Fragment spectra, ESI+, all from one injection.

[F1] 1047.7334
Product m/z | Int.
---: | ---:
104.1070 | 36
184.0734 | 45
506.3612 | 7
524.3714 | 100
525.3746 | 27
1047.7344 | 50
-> The ion is C52H109N2O14P2+. It comes off at 13.0 min.

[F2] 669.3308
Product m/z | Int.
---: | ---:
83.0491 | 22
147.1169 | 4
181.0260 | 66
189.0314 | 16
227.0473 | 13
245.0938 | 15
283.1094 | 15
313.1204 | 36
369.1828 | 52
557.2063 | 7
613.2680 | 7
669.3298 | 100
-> Likely formula C34H54O9P2 ([M+H]+, ion C34H55O9P2+). Estimated probability 0.82. It comes off at 15.5 min.
Ranked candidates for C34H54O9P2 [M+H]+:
- COP(=O)(OCC1(CO)COP(=O)(Oc2ccc(C(C)(C)C)cc2C(C)(C)C)OC1)Oc1ccc(C(C)(C)C)cc1C(C)(C)C (in silico) 0.19
- none of these 0.81
Peaks:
- 669.3298 C34H55O9P2+ (precursor)
- 613.2680 C30H47O9P2+ (loss of C4H8)
- 557.2063 C26H39O9P2+ (loss of C8H16)
- 369.1828 C19H30O5P+
- 313.1204 C15H22O5P+
- 283.1094 C14H20O4P+
- 245.0938 C11H18O4P+
- 227.0473 C10H12O4P+
- 189.0314 C7H10O4P+
- 181.0260 C5H10O5P+
- 147.1169 C11H15+
- 83.0491 C5H7O+

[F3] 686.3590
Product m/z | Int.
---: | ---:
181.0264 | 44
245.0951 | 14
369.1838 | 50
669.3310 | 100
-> Likely formula C34H54O9P2 ([M+NH4]+, ion C34H58NO9P2+). This scan alone may not settle the call. Estimated probability 0.70. It comes off at 15.6 min.
Peaks:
- 669.3310 C34H55O9P2+ (loss of NH3)
- 181.0264 C5H10O5P+

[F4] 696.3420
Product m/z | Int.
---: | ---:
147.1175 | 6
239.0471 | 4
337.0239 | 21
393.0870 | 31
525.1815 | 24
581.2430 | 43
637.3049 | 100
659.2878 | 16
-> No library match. Ranked ion formulas (unconfirmed): C44H46N3O5+ 0.18. It comes off at 15.7 min.

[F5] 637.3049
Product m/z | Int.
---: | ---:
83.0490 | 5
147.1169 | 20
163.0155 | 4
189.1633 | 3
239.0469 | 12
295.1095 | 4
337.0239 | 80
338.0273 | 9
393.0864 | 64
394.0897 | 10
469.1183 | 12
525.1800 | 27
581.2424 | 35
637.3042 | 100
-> Ion formula probably C33H51O8P2+. Estimated probability 0.58. It comes off at 15.7 min.
Ranked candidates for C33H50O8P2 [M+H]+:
- CC(C)(C)c1ccc(OP2(=O)OCC3(CO2)COP(=O)(Oc2ccc(C(C)(C)C)cc2C(C)(C)C)OC3)c(C(C)(C)C)c1 0.47
- none of these 0.53
Peaks:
- 637.3042 C33H51O8P2+ (precursor)
- 581.2424 C29H43O8P2+ (loss of C4H8)
- 525.1800 C25H35O8P2+ (loss of C8H16)
- 469.1183 C21H27O8P2+ (loss of C12H24)
- 393.0864 C15H23O8P2+
- 337.0239 C11H15O8P2+
- 295.1095 C15H20O4P+
- 239.0469 C11H12O4P+
- 163.0155 C5H8O4P+
- 147.1169 C11H15+
- 83.0490 C5H7O+

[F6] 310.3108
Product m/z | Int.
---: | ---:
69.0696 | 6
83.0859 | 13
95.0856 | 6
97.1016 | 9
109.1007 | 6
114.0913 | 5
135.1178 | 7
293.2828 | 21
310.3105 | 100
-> The ion is C20H40NO+. Estimated probability 1.00. It comes off at 16.3 min.
Peaks:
- 310.3105 C20H40NO+ (precursor)
- 135.1178 C10H15+ (loss of C10H25NO)
- 114.0913 C6H12NO+ (loss of C14H28)
- 109.1007 C8H13+
- 97.1016 C7H13+
- 95.0856 C7H11+
- 83.0859 C6H11+
- 69.0696 C5H9+

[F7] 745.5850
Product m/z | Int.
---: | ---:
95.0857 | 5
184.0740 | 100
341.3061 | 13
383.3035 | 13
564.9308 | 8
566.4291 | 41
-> Probably SM 36:2;O3, C41H81N2O7P, as [M+H]+. Estimated probability 0.81. It comes off at 16.3 min.
Peaks:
- 383.3035 C18H44N2O4P+
- 341.3061 C21H41O3+
- 184.0740 C5H15NO4P+
- 95.0857 C7H11+

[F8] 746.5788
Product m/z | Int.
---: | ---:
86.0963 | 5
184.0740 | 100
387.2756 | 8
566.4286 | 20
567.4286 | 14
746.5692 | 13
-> Tentatively the lipid SM 35:3;O3 (C40H77N2O7P, [M+NH4]+). Estimated probability 0.53. It comes off at 16.4 min.
Peaks:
- 566.4286 C28H61N3O6P+ (loss of C12H20O)
- 184.0740 C5H15NO4P+
- 86.0963 C5H12N+

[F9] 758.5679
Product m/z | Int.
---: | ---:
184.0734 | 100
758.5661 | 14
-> Probably PC 34:2, C42H80NO8P, as [M+H]+. Estimated probability 0.88. It comes off at 16.7 min.
Peaks:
- 758.5661 C42H81NO8P+ (precursor)
- 184.0734 C5H15NO4P+

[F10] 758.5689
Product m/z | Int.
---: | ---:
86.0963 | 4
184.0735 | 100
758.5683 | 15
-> [M+H]+ of PC 34:2, C42H80NO8P. This scan alone may not settle the call. Estimated probability 0.92. It comes off at 16.7 min.
Peaks:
- 758.5683 C42H81NO8P+ (precursor)
- 184.0735 C5H15NO4P+

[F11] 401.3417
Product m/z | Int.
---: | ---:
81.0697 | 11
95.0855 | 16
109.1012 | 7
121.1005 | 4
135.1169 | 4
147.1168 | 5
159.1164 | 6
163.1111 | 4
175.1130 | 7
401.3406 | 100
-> Tentatively 7-Oxocholesterol, CC(C)CCCC(C)C1CCC2C3C(=O)C=C4CC(O)CCC4(C)C3CCC12C (C27H44O2, [M+H]+). Class: Steroids and steroid derivatives. Estimated probability 0.61. It comes off at 16.9 min.
Ranked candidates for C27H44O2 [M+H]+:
- 7-Oxocholesterol, CC(C)CCCC(C)C1CCC2C3C(=O)C=C4CC(O)CCC4(C)C3CCC12C 0.61
- none of these 0.39
Peaks:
- 401.3406 C27H45O2+ (precursor)
- 163.1111 C11H15O+
- 159.1164 C12H15+
- 147.1168 C11H15+
- 135.1169 C10H15+
- 121.1005 C9H13+
- 109.1012 C8H13+
- 95.0855 C7H11+
- 81.0697 C6H9+

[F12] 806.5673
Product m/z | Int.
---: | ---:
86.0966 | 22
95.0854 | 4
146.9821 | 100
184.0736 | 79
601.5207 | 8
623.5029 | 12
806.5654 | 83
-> Ion formula probably C44H82NNaO8P+. Class: Glycerophospholipids. Estimated probability 0.60. It comes off at 17.3 min.
Peaks:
- 806.5654 C44H82NNaO8P+ (precursor)
- 601.5207 C39H69O4+
- 146.9821 C2H5NaO4P+
- 86.0966 C5H12N+

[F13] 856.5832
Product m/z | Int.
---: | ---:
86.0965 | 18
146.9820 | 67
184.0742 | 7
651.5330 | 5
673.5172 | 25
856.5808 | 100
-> Probably PC 40:6, C48H84NO8P, as [M+Na]+. Estimated probability 0.80. It comes off at 17.3 min.
Peaks:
- 856.5808 C48H84NNaO8P+ (precursor)
- 146.9820 C2H5NaO4P+
- 86.0965 C5H12N+

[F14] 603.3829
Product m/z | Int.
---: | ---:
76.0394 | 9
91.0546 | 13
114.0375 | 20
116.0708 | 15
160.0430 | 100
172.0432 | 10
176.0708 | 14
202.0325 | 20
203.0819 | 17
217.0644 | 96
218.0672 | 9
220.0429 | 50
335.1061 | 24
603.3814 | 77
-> Ion formula probably C34H55N2O5S+. Estimated probability 0.54. It comes off at 17.5 min.
Peaks:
- 603.3814 C34H55N2O5S+ (precursor)
- 335.1061 C16H19N2O4S+
- 220.0429 C11H10NO2S+
- 203.0819 C11H11N2O2+
- 202.0325 C11H8NOS+
- 176.0708 C10H10NO2+
- 172.0432 C7H10NO2S+
- 116.0708 C5H10NO2+
- 114.0375 C5H8NS+
- 91.0546 C7H7+
- 76.0394 C2H6NO2+

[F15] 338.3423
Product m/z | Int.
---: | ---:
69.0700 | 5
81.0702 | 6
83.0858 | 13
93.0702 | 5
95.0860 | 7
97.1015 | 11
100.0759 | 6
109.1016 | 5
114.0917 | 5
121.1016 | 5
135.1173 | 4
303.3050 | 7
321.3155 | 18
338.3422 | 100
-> Likely formula C22H43NO ([M+H]+, ion C22H44NO+). Estimated probability 0.95. It comes off at 17.7 min.
Peaks:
- 338.3422 C22H44NO+ (precursor)
- 321.3155 C22H41O+ (loss of NH3)
- 303.3050 C22H39+ (loss of H2O + NH3)
- 135.1173 C10H15+
- 121.1016 C9H13+
- 114.0917 C6H12NO+
- 109.1016 C8H13+
- 100.0759 C5H10NO+
- 97.1015 C7H13+
- 95.0860 C7H11+
- 93.0702 C7H9+
- 83.0858 C6H11+
- 81.0702 C6H9+
- 69.0700 C5H9+

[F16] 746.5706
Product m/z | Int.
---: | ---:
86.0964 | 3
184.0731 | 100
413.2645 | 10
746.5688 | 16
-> Ion formula probably C41H81NO8P+. This scan alone may not settle the call. Estimated probability 0.64. It comes off at 17.9 min.
Peaks:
- 746.5688 C41H81NO8P+ (precursor)
- 184.0731 C5H15NO4P+

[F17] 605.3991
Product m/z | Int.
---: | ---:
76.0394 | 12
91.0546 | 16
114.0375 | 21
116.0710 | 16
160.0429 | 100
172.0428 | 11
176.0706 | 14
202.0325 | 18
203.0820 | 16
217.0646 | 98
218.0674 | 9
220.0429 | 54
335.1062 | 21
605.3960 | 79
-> Likely formula C34H56N2O5S ([M+H]+, ion C34H57N2O5S+). Estimated probability 0.86. It comes off at 18.4 min.
Ranked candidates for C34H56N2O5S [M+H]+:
- CCCCCCCCCCCCCCCCCCOC(=O)C(NC(=O)Cc1ccccc1)C1NC(C(=O)O)C(C)(C)S1 (in silico) 0.21
- none of these 0.79
Peaks:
- 605.3960 C34H57N2O5S+ (precursor)
- 335.1062 C16H19N2O4S+
- 220.0429 C11H10NO2S+
- 203.0820 C11H11N2O2+
- 202.0325 C11H8NOS+
- 176.0706 C10H10NO2+
- 172.0428 C7H10NO2S+
- 116.0710 C5H10NO2+
- 114.0375 C5H8NS+
- 91.0546 C7H7+
- 76.0394 C2H6NO2+

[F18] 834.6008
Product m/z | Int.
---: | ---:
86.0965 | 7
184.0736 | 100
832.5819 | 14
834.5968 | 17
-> Likely formula C48H84NO8P ([M+H]+, ion C48H85NO8P+). Estimated probability 0.90. It comes off at 18.5 min.
Peaks:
- 834.5968 C48H85NO8P+ (precursor)
- 184.0736 C5H15NO4P+
- 86.0965 C5H12N+

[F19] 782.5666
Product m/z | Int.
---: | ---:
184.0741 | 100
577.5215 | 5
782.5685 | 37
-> The ion is C42H82NNaO8P+. Class: Glycerophospholipids. This scan alone may not settle the call. Estimated probability 0.98. It comes off at 18.6 min.

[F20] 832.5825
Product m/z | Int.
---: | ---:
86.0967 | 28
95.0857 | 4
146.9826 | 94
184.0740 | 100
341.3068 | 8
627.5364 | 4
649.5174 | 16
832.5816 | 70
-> Likely formula C48H82NO8P ([M+H]+, ion C48H83NO8P+). Class: Glycerophospholipids. This scan alone may not settle the call. Estimated probability 0.87. It comes off at 18.8 min.
Peaks:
- 832.5816 C48H83NO8P+ (precursor)
- 627.5364 C41H71O4+
- 184.0740 C5H15NO4P+
- 86.0967 C5H12N+

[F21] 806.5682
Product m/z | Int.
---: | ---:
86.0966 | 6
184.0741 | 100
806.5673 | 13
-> Likely formula C46H80NO8P ([M+H]+, ion C46H81NO8P+). Class: Glycerophospholipids. Estimated probability 0.88. It comes off at 20.4 min.
Peaks:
- 806.5673 C46H81NO8P+ (precursor)
- 184.0741 C5H15NO4P+
- 86.0966 C5H12N+

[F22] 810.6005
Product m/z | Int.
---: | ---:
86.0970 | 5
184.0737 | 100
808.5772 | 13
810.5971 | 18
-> Likely formula C46H84NO8P ([M+H]+, ion C46H85NO8P+). Class: Glycerophospholipids. Estimated probability 0.94. It comes off at 21.5 min.
Peaks:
- 810.5971 C46H85NO8P+ (precursor)
- 184.0737 C5H15NO4P+
- 86.0970 C5H12N+

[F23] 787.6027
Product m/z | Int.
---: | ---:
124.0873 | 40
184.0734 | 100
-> Ion formula probably C44H85NO8P+. What was isolated is the M+1 isotope of that ion. Estimated probability 0.70. It comes off at 22.6 min.

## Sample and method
Sample origin: Mus musculus
Instrument: impact II
Preparation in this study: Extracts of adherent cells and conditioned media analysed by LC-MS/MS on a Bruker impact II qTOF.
Sample: time: 24 h post exposure; strain: LA-4; treatment: unexposed control; material: conditioned medium
Project: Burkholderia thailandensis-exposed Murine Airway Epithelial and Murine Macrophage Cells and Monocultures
